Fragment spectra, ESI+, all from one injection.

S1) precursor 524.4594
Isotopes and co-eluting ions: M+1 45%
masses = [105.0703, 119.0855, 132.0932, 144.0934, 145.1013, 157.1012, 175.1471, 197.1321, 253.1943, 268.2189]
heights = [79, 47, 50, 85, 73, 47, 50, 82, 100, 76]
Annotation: Small ions: 157.1012 C12H13+, 145.1013 C11H13+, 119.0855 C9H11+, 105.0703 C8H9+. Formula: undetermined. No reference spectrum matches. It comes off at 17.5 min. Collision energy 32.

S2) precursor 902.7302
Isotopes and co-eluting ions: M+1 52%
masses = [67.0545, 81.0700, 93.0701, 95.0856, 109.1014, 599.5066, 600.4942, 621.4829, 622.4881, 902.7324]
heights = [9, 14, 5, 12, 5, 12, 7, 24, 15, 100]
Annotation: Composition C57H98NaO6+; not identified further. Class: Glycerolipids. What was isolated is the M+1 isotope of that ion. It comes off at 17.8 min. Collision energy 32.

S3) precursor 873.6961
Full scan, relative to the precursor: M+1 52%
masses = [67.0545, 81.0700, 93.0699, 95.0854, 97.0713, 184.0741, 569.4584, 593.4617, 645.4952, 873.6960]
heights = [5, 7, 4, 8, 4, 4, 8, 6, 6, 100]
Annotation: Small ions: 95.0854 C7H11+, 93.0699 C7H9+, 81.0700 C6H9+, 67.0545 C5H7+. Formula: undetermined. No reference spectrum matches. It comes off at 17.8 min. Collision energy 32.

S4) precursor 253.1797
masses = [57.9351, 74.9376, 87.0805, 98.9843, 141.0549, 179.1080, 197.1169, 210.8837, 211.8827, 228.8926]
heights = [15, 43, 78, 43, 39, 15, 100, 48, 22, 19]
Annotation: C15H25O3+; most likely C15H24O3 as [M+H]+. No structure assigned. The spectrum may be mixed. It comes off at 17.5 min. Collision energy 32.

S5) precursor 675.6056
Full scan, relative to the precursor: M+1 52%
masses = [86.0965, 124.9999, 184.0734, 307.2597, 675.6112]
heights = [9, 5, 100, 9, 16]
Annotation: Small ions: 86.0965 C5H12N+. Candidate ion formulas, none certain: C40H84O5P+ 0.15. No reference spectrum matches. It comes off at 17.6 min. Collision energy 32.

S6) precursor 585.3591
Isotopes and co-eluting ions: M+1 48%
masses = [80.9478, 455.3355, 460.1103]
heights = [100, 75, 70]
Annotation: Composition C30H58KO6S+; not identified further. Another ion of the same compound would help confirm this. It comes off at 17.7 min. Collision energy 32.

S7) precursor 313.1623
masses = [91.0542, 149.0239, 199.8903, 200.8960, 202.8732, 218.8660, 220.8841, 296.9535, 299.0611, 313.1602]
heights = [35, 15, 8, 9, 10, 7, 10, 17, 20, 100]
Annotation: Small ions: 91.0542 C7H7+. Formula: undetermined. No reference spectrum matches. The spectrum may be mixed. It comes off at 17.5 min. Collision energy 32.

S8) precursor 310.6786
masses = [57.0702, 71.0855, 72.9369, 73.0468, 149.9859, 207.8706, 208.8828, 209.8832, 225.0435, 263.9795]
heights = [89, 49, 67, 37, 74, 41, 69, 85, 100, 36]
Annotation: Likely inorganic or metal-containing ion. The spectrum may be mixed. It comes off at 17.7 min. Collision energy 32.

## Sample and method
Species: Homo sapiens
Acquired on: Thermo Q Exactive HF-X Orbitrap
Study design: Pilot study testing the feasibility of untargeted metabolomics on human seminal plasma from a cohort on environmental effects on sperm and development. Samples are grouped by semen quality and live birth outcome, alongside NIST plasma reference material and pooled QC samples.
Sample: material: seminal plasma; birth outcome: Not-live birth; clinical group: low semen quality; chromatography: Reversed phase; Acquity UPLC HSS T3 C18 (100 x 2.1mm, 1.8um)
Dataset: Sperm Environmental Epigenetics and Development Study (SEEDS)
